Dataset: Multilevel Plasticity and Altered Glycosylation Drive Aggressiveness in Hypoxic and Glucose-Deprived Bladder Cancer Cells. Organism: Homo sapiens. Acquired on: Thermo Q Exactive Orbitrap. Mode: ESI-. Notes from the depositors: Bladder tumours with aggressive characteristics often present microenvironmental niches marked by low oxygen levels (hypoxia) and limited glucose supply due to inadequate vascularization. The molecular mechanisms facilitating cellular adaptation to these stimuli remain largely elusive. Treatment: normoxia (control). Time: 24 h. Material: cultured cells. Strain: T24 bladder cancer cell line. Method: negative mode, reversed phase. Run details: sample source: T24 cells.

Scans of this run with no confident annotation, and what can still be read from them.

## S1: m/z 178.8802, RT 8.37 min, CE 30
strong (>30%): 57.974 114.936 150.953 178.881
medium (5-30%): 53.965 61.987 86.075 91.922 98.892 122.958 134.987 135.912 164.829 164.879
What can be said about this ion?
Likely inorganic or metal-containing ion. Confidence 0.80. The spectrum may be mixed.

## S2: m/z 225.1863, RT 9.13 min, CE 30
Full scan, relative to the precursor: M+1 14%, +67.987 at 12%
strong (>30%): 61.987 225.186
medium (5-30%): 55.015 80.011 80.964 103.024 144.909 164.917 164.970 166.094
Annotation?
Tentative composition C14H25O2-. Much of the strong signal is not assigned to this ion.

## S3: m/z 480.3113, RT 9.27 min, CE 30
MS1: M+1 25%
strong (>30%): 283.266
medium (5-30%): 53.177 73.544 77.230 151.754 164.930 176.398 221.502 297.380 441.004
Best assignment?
Tentative composition C23H47NO7P-. A better scan would help confirm this.

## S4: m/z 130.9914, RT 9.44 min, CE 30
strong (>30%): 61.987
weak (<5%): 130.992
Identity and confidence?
Likely inorganic or metal-containing ion. A better scan would help confirm this. Confidence 0.74.

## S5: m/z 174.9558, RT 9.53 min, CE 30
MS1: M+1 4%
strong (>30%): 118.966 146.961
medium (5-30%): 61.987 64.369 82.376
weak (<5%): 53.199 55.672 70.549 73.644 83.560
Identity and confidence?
Likely inorganic or metal-containing ion. Confidence 0.80.

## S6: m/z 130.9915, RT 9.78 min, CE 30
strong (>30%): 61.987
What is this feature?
Likely inorganic or metal-containing ion. A better scan would help confirm this. Confidence 0.73.

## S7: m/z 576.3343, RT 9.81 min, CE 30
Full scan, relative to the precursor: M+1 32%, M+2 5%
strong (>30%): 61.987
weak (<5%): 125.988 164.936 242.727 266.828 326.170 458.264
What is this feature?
Candidate ion formulas, none certain: C28H51NO9P- (73% of fragment height).

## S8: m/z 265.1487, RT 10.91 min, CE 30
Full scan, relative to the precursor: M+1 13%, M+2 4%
strong (>30%): 96.959 [HO4S- (C12H24 lost)] 265.149 [precursor]
Which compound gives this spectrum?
C12H25O4S-; most likely C12H26O4S as [M-H]-. No structure assigned. Confidence 0.78.
Candidates for C12H26O4S [M-H]-, with the chance of each: Dodecyl sulfate, CCCCCCCCCCCCOS(=O)(=O)O: 30%; dodecan-5-yl hydrogen sulfate, CCCCCCCC(CCCC)OS(=O)(=O)O: 5%; dodecan-4-yl hydrogen sulfate, CCCCCCCCC(CCC)OS(=O)(=O)O: 5%; 2-butyloctyl hydrogen sulfate, CCCCCCC(CCCC)COS(=O)(=O)O: 4%; not listed: 56%
